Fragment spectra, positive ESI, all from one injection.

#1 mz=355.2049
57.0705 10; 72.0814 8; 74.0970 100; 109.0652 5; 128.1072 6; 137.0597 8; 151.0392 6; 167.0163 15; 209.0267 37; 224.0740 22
Small ions: 128.1072 C7H14NO+, 109.0652 C7H9O+. Formula: undetermined. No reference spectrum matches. RT = 239 s

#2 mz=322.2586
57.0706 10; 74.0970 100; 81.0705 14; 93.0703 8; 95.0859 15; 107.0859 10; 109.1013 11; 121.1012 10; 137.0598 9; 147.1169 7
Best ion formula, uncertain: C16H36NO5+. Estimated probability 0.68. RT = 288 s

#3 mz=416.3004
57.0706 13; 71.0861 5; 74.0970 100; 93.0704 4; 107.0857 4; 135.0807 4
Best ion formula, uncertain: C22H42NO6+. Estimated probability 0.65. RT = 274 s

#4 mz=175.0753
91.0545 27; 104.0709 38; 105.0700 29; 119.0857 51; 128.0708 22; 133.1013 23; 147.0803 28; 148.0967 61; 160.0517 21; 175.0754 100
Mass differences fit CO to 147.0803. Composition C11H11O2+; not identified further. RT = 245 s

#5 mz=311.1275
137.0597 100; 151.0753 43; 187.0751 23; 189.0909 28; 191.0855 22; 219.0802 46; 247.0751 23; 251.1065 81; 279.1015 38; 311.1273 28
Mass differences fit CH4O to 279.1015, C2H4O2 to 251.1065. Best ion formula, uncertain: C19H19O4+. The call may need more than this one scan. Estimated probability 0.54. RT = 241 s.
Chance of each structure for C19H18O4 [M+H]+: S,R-Warfarin alcohol, CC(O)CC(c1ccccc1)c1c(O)c2ccccc2oc1=O 0.26; something else 0.74

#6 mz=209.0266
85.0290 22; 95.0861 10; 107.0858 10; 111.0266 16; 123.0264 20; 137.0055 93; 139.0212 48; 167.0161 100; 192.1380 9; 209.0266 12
Mass differences fit C2H2O to 167.0161, C3H2O3 to 123.0264. Best ion formula, uncertain: C10H9O3S+. Estimated probability 0.59. RT = 240 s

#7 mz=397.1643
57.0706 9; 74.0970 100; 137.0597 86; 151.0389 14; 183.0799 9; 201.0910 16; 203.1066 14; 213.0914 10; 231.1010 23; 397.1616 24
Best ion formula, uncertain: C23H25O6+. Estimated probability 0.60. RT = 282 s

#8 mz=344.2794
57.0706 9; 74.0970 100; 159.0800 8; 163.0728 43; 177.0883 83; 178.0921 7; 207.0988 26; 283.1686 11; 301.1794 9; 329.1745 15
Best ion formula, uncertain: C19H38NO4+. Some main peaks are unassigned, so the spectrum may be mixed. RT = 227 s

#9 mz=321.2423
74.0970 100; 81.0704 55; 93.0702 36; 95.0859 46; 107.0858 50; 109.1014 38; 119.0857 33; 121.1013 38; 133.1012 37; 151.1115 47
Likely formula C20H32O3 ([M+H]+, ion C20H33O3+). Estimated probability 0.72. RT = 289 s

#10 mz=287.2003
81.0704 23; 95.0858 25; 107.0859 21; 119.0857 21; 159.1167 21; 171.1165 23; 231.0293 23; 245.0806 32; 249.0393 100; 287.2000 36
Composition C19H27O2+; not identified further. Estimated probability 0.98. RT = 236 s

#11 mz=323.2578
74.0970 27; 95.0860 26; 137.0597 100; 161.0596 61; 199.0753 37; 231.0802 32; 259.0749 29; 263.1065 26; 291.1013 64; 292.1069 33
Likely formula C20H34O3 ([M+H]+, ion C20H35O3+). RT = 245 s

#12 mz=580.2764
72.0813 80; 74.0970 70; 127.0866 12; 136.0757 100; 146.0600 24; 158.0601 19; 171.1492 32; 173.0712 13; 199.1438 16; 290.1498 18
Small ions: 136.0757 C8H10NO+, 74.0970 C4H12N+, 72.0813 C4H10N+. Candidate ion formulas, none certain: C30H38N5O7+ (score 0.10, explains 87%). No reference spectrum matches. RT = 280 s

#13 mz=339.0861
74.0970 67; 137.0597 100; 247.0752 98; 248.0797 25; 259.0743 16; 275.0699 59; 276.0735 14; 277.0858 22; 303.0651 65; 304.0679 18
Mass differences fit 2 H2O to 303.0651, CH2O2 + H2O to 275.0699. Likely formula C19H14O6 ([M+H]+, ion C19H15O6+). Estimated probability 0.80. RT = 232 s

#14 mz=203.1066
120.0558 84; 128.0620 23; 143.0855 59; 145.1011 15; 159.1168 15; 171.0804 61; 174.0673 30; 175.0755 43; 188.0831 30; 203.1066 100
Mass differences fit C2H4 to 175.0755, CH4O to 171.0804, C2H4O2 to 143.0855. Composition C13H15O2+; not identified further. Estimated probability 1.00. RT = 225 s

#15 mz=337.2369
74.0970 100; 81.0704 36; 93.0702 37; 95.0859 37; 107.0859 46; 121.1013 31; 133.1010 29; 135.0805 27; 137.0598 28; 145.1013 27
Likely formula C20H32O4 ([M+H]+, ion C20H33O4+). Estimated probability 0.70. RT = 248 s

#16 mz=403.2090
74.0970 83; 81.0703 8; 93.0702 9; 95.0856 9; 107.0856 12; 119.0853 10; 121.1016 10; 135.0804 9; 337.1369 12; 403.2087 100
Likely formula C21H32O6 ([M+Na]+, ion C21H32NaO6+). RT = 295 s

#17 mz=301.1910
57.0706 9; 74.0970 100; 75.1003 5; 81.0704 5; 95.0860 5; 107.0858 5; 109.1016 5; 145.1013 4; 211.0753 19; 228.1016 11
Small ions: 109.1016 C8H13+, 95.0860 C7H11+. Formula: undetermined. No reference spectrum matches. RT = 257 s

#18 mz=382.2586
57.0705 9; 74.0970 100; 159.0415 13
Best ion formula, uncertain: C21H36NO5+. Estimated probability 0.83. RT = 221 s

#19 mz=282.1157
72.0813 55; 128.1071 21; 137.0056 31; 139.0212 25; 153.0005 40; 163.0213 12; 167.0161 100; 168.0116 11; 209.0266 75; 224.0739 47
Likely formula C14H19NO3S ([M+H]+, ion C14H20NO3S+). Estimated probability 0.90. RT = 239 s

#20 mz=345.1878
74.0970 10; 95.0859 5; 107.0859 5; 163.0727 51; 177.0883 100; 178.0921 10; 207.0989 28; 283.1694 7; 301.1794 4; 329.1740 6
Formula: undetermined. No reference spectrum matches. RT = 283 s

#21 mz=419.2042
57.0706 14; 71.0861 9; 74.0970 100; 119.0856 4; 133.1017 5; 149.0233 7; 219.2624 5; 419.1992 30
Best ion formula, uncertain: C21H32NaO7+. This ion alone may not settle the call. Some main peaks are unassigned, so the spectrum may be mixed. RT = 269 s

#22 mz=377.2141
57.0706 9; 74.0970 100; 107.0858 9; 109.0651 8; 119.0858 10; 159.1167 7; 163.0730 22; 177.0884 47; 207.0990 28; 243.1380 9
Likely COCN(CO)c1nc(N(COC)COC)nc(N(COC)COC)n1 or a close isomer (C14H28N6O6, [M+H]+). Estimated probability 0.74. RT = 229 s.
Chance of each structure for C14H28N6O6 [M+H]+: COCN(CO)c1nc(N(COC)COC)nc(N(COC)COC)n1 0.13; something else 0.87

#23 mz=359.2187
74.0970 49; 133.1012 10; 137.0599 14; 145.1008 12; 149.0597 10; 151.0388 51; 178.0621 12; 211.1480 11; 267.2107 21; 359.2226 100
Small ions: 151.0388 C8H7O3+, 137.0599 C8H9O2+, 74.0970 C4H12N+. Formula: undetermined. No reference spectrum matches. RT = 248 s

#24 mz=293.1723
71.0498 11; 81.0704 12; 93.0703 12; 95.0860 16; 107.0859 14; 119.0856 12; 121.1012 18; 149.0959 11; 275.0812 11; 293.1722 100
Best ion formula, uncertain: C15H26NaO4+. The call may need more than this one scan. Estimated probability 0.59. RT = 251 s

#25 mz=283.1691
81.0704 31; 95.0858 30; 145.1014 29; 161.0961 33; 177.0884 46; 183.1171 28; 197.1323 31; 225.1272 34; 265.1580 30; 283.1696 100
Mass differences fit H2O to 265.1580. Composition C19H23O2+; not identified further. Estimated probability 1.00. RT = 250 s.
Chance of each structure for C19H24O3 [M+H-H2O]+: adrenosterone, CC12CC(=O)C3C(CCC4=CC(=O)CCC43C)C1CCC2=O 0.43; something else 0.57

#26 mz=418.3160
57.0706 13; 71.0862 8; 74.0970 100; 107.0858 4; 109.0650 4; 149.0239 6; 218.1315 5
Best ion formula, uncertain: C22H44NO6+. Estimated probability 0.80. RT = 268 s

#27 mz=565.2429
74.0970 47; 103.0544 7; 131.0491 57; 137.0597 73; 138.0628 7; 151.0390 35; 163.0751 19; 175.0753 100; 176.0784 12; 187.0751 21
Small ions: 103.0544 C8H7+, 74.0970 C4H12N+. Formula: undetermined. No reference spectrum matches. RT = 242 s

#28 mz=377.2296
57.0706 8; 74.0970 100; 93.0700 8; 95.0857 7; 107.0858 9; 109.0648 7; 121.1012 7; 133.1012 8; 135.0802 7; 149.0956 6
Small ions: 107.0858 C8H11+, 93.0700 C7H9+, 74.0970 C4H12N+. Formula: undetermined. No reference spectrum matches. RT = 233 s

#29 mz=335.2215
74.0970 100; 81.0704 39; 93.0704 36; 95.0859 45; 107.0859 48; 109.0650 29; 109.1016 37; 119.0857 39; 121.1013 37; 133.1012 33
Composition C20H31O4+; not identified further. Estimated probability 1.00. RT = 242 s

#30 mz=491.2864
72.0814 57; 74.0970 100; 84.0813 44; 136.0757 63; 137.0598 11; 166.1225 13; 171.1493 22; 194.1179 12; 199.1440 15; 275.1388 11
Small ions: 171.1493 C9H19N2O+, 136.0757 C8H10NO+, 84.0813 C5H10N+. Formula: undetermined. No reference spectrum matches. RT = 276 s

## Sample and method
Source given for the study: environmental samples
Instrument: Q Exactive HF
Preparation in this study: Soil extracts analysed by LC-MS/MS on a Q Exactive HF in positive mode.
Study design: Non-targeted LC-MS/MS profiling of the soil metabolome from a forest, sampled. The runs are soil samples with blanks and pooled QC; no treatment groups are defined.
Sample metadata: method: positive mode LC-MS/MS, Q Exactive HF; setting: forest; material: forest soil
Study: Tuebingen Forest Soil Meta-Metabolome
